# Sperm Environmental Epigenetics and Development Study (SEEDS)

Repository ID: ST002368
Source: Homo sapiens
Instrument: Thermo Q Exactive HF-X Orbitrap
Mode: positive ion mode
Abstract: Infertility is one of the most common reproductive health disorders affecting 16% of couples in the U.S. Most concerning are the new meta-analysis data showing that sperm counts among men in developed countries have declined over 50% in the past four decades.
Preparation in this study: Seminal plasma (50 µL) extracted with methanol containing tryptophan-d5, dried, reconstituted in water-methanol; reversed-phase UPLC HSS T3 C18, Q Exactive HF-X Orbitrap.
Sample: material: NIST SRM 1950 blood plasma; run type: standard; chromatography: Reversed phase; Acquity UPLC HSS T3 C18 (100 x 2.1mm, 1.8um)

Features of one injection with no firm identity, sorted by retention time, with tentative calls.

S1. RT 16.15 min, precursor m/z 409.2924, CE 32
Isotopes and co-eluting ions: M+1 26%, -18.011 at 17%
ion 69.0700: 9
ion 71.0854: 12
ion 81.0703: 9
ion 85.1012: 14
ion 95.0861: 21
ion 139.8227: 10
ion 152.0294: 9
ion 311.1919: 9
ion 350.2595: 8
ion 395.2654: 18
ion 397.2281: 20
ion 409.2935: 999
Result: The ion is C22H42NaO5+. This ion alone may not settle the call.

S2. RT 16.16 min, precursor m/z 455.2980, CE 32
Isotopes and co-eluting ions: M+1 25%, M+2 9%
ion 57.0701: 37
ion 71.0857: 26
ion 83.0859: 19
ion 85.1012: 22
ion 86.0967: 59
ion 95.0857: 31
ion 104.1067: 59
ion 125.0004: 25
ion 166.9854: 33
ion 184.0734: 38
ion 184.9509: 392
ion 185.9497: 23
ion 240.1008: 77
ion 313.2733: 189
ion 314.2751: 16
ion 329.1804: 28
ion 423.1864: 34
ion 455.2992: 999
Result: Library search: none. No confident formula. Low-mass fragments fit 104.1067 C5H14NO+, 95.0857 C7H11+, 86.0967 C5H12N+, 85.1012 C6H13+, 71.0857 C5H11+, 57.0701 C4H9+. Commonly read as 104.1067 (choline), though other structures fit.

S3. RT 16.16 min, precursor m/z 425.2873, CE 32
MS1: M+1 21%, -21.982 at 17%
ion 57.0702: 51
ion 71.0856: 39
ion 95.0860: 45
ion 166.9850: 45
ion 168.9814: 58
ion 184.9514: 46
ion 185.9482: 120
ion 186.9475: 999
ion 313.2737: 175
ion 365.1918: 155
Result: The ion is C22H42NaO6+. This ion alone may not settle the call. Much of the strong signal is not assigned to this ion.

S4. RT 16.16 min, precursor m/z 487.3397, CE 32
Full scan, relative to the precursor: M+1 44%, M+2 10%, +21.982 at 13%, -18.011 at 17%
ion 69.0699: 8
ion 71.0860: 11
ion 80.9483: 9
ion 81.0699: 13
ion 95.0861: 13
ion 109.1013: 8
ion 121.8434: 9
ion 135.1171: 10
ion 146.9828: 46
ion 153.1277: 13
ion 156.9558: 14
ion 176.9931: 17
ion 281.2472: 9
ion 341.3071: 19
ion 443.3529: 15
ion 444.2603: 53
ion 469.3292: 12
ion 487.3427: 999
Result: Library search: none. No confident formula. Neutral losses: H2O to 469.3292. Low-mass fragments fit 153.1277 C10H17O+, 135.1171 C10H15+, 109.1013 C8H13+, 95.0861 C7H11+, 81.0699 C6H9+, 71.0860 C5H11+, 69.0699 C5H9+.

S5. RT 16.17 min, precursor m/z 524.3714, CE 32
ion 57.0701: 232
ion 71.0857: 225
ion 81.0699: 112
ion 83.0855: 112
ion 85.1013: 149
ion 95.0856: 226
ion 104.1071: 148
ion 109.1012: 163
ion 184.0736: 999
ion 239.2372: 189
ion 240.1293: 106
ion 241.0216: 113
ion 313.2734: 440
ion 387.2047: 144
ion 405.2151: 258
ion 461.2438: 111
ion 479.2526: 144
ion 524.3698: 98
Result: Best ion formula, uncertain: C26H55NO7P+. The spectrum may be mixed.
Annotated peaks: m/z 57.0701 C4H9+ | m/z 71.0857 C5H11+ | m/z 81.0699 C6H9+ | m/z 83.0855 C6H11+ | m/z 85.1013 C6H13+ | m/z 95.0856 C7H11+ | m/z 104.1071 C5H14NO+ | m/z 109.1012 C8H13+ | m/z 184.0736 C5H15NO4P+ | m/z 239.2372 C16H31O+ | m/z 313.2734 C19H37O3+ | m/z 524.3698 C26H55NO7P+ precursor

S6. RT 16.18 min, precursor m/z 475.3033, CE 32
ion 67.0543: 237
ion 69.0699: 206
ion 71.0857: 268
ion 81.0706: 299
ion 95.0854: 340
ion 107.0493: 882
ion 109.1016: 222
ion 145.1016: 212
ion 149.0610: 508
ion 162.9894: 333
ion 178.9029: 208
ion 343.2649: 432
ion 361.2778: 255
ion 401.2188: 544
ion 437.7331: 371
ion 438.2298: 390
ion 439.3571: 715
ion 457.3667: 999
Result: The ion is C26H44NaO6+. This ion alone may not settle the call.

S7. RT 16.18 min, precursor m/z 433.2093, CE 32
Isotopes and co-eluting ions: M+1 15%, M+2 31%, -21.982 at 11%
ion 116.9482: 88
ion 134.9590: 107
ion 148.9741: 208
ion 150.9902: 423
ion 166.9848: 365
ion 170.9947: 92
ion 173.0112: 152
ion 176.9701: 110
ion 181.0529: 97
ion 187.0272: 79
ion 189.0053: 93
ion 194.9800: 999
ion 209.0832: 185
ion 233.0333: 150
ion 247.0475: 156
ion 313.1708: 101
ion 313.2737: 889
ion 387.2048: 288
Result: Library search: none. No confident formula. Neutral losses: CH2O2 to 387.2048.

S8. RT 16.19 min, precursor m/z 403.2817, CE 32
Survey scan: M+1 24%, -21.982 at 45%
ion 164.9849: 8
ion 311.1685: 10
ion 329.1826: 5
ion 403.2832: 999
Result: The ion is C23H40NaO4+. This ion alone may not settle the call.

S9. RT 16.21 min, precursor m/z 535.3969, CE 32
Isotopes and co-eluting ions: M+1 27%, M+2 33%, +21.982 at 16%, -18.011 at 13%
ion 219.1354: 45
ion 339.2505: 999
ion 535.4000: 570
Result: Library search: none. No confident formula.

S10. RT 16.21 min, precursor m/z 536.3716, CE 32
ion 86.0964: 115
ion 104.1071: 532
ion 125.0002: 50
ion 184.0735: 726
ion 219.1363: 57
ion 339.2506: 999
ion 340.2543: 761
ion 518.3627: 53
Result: The ion is C27H55NO7P+. The spectrum may be mixed.

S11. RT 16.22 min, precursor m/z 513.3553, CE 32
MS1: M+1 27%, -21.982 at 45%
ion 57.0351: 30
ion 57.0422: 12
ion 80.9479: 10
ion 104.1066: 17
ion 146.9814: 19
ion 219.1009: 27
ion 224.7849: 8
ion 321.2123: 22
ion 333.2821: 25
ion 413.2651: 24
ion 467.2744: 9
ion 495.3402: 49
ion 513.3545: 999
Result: The ion is C30H50NaO5+. This ion alone may not settle the call.

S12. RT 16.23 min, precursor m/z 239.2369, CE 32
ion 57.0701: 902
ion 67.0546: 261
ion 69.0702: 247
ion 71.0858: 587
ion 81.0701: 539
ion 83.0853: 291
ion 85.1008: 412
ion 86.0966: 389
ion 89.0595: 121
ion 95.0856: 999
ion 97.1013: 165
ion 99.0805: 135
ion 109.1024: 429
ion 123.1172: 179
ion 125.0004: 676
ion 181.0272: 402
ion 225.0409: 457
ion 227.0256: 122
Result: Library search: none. No confident formula. Low-mass fragments fit 123.1172 C9H15+, 99.0805 C6H11O+, 97.1013 C7H13+, 95.0856 C7H11+, 85.1008 C6H13+, 83.0853 C6H11+, 81.0701 C6H9+, 71.0858 C5H11+, 69.0702 C5H9+, 67.0546 C5H7+, 57.0701 C4H9+. The spectrum may be mixed.

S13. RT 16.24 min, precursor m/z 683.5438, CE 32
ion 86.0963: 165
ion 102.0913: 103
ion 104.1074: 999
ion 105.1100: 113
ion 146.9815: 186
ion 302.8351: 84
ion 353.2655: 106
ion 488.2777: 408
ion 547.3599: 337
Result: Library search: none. No confident formula. Low-mass fragments fit 104.1074 C5H14NO+, 102.0913 C5H12NO+, 86.0963 C5H12N+. Commonly read as 104.1074 (choline), 86.0963 (leucine or isoleucine immonium), though other structures fit.

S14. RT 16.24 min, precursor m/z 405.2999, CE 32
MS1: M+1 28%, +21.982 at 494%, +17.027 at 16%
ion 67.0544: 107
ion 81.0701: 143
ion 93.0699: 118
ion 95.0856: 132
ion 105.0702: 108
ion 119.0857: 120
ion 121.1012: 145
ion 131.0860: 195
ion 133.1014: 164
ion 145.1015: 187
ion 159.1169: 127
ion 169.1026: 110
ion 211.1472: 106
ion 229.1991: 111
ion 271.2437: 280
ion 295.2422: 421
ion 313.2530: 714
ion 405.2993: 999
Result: C25H41O4+; most likely C25H40O4 as [M+H]+. No structure assigned.
Annotated peaks: m/z 67.0544 C5H7+ | m/z 81.0701 C6H9+ | m/z 93.0699 C7H9+ | m/z 95.0856 C7H11+ | m/z 105.0702 C8H9+ | m/z 119.0857 C9H11+ | m/z 121.1012 C9H13+ | m/z 131.0860 C10H11+ | m/z 133.1014 C10H13+ | m/z 145.1015 C11H13+ | m/z 159.1169 C12H15+ | m/z 295.2422 C22H31+ (loss of C3H10O4) | m/z 313.2530 C22H33O+ (loss of C3H8O3) | m/z 405.2993 C25H41O4+ precursor

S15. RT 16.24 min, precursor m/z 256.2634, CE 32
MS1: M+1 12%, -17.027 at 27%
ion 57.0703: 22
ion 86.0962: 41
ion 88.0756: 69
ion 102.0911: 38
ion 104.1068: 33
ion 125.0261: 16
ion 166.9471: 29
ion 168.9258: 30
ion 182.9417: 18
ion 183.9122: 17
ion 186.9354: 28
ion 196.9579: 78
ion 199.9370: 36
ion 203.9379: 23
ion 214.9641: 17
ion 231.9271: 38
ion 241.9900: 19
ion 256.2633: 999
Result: Best ion formula, uncertain: C16H34NO+.

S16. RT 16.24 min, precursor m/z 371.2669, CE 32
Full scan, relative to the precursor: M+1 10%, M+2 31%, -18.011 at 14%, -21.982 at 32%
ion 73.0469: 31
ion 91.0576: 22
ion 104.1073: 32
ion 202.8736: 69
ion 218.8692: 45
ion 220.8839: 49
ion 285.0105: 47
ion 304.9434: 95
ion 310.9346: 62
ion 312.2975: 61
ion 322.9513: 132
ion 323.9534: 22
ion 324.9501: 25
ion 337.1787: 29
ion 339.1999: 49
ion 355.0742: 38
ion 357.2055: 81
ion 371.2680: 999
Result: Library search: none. No confident formula. Low-mass fragments fit 104.1073 C5H14NO+. Commonly read as 104.1073 (choline), though other structures fit.

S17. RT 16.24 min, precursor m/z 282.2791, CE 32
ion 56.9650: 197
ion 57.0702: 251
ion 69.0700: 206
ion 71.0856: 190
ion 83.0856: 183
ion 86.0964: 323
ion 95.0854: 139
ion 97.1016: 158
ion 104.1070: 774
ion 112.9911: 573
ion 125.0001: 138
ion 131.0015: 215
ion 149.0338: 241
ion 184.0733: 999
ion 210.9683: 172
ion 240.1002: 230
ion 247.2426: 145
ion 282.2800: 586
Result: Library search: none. No confident formula. Low-mass fragments fit 104.1070 C5H14NO+, 97.1016 C7H13+, 95.0854 C7H11+, 86.0964 C5H12N+, 83.0856 C6H11+, 71.0856 C5H11+, 69.0700 C5H9+, 57.0702 C4H9+. Commonly read as 104.1070 (choline), though other structures fit. The spectrum may be mixed.

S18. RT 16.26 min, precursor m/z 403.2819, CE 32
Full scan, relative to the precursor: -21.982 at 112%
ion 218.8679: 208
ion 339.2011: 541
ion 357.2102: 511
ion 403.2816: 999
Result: The ion is C23H40NaO4+. This ion alone may not settle the call. Much of the strong signal is not assigned to this ion.

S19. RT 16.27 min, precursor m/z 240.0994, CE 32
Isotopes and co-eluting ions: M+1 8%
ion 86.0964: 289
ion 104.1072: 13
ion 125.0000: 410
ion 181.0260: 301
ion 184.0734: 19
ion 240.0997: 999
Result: [M]+ of C8H19NO5P; a weak lead is C[N+](C)(C)CCOP(=O)(O)OCCC=O or something close to it.
Annotated peaks: m/z 86.0964 C5H12N+ (loss of C3H7O5P) | m/z 125.0000 C2H6O4P+ (loss of C6H13NO) | m/z 181.0260 C5H10O5P+ (loss of C3H9N) | m/z 184.0734 C5H15NO4P+ (loss of C3H4O) | m/z 240.0997 C8H19NO5P+ precursor
Possible structures (probability): Glycero-3-phosphocholine, C[N+](C)(C)CCOP(=O)([O-])OCC(O)CO as [M+H-H2O]+, p=0.30 | C[N+](C)(C)CCOP(=O)(O)OCCC=O as [M]+, p=0.21 | C[N+](C)(C)CCOP(=O)([O-])OCC1CO1 as [M+H]+, p=0.06 | 2-oxopropyl 2-(trimethylazaniumyl)ethyl phosphate, CC(=O)COP(=O)([O-])OCC[N+](C)(C)C as [M]+, p=0.06 | other, p=0.37

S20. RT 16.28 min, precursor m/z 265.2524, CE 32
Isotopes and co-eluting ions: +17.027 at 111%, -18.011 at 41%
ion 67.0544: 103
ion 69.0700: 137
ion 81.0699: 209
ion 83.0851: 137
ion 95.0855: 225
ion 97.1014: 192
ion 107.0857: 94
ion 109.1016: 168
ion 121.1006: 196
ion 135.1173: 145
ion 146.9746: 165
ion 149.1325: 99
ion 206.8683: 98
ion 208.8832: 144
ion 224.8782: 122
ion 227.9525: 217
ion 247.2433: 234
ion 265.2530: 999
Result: The ion is C18H33O+.
Annotated peaks: m/z 67.0544 C5H7+ (loss of C13H26O) | m/z 69.0700 C5H9+ (loss of C13H24O) | m/z 81.0699 C6H9+ (loss of C12H24O) | m/z 83.0851 C6H11+ (loss of C12H22O) | m/z 95.0855 C7H11+ (loss of C11H22O) | m/z 97.1014 C7H13+ (loss of C11H20O) | m/z 107.0857 C8H11+ (loss of C10H22O) | m/z 109.1016 C8H13+ (loss of C10H20O) | m/z 121.1006 C9H13+ (loss of C9H20O) | m/z 135.1173 C10H15+ (loss of C8H18O) | m/z 149.1325 C11H17+ (loss of C7H16O) | m/z 265.2530 C18H33O+ precursor

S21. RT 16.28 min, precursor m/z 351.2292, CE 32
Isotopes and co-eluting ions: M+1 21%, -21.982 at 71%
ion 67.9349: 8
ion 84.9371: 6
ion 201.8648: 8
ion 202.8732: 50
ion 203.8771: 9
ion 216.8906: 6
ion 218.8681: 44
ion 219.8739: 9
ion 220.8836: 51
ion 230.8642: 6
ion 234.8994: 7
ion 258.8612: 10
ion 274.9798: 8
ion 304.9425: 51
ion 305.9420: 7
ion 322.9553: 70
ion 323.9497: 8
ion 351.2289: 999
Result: The ion is C22H32NaO2+. This ion alone may not settle the call.

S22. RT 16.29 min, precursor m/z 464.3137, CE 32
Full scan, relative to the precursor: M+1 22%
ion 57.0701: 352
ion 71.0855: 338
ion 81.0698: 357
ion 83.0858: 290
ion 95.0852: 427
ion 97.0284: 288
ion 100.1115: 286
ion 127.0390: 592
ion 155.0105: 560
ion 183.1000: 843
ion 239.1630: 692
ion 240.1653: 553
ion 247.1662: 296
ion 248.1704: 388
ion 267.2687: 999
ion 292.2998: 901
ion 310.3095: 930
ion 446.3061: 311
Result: The ion is C23H47NO6P+. This scan alone may not settle the call.
Annotated peaks: m/z 57.0701 C4H9+ | m/z 71.0855 C5H11+ | m/z 81.0698 C6H9+ | m/z 83.0858 C6H11+ | m/z 95.0852 C7H11+ | m/z 97.0284 C5H5O2+ | m/z 100.1115 C6H14N+ | m/z 127.0390 C6H7O3+ | m/z 155.0105 C3H8O5P+ | m/z 267.2687 C18H35O+ (loss of C5H12NO5P) | m/z 292.2998 C20H38N+ (loss of C3H9O6P)

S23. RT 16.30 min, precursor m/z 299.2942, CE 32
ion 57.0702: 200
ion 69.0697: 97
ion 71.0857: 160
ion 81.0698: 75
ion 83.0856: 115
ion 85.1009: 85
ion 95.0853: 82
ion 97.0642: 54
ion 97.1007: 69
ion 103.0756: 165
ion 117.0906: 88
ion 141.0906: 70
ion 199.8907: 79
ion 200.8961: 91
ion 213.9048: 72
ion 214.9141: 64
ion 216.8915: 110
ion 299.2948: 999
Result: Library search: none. No confident formula. Low-mass fragments fit 103.0756 C5H11O2+, 95.0853 C7H11+, 85.1009 C6H13+, 83.0856 C6H11+, 81.0698 C6H9+, 71.0857 C5H11+, 69.0697 C5H9+, 57.0702 C4H9+. The spectrum may be mixed.

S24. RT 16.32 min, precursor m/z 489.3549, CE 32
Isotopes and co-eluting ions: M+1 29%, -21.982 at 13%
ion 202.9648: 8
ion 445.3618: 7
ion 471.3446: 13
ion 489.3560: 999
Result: Best ion formula, uncertain: C28H50NaO5+. This scan alone may not settle the call.

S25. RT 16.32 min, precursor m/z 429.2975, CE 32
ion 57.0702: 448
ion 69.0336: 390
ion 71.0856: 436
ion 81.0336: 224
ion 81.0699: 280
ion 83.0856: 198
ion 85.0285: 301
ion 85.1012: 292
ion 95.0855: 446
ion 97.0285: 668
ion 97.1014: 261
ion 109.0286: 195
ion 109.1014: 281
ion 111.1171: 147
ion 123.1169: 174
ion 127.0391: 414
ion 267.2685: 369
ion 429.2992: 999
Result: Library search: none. Tentative formulas, best first: C25H42NaO4+ 0.71. Top candidate: [M+Na]+ of C25H42O4. If C25H42NaO4+: peaks explained: 267.2685 C18H35O+, 127.0391 C6H7O3+, 123.1169 C9H15+, 111.1171 C8H15+, 109.1014 C8H13+, 109.0286 C6H5O2+, 97.1014 C7H13+, 97.0285 C5H5O2+, 95.0855 C7H11+, 85.1012 C6H13+, 85.0285 C4H5O2+, 83.0856 C6H11+, 81.0699 C6H9+, 81.0336 C5H5O+, 71.0856 C5H11+, 69.0336 C4H5O+, 57.0702 C4H9+. The spectrum may be mixed.
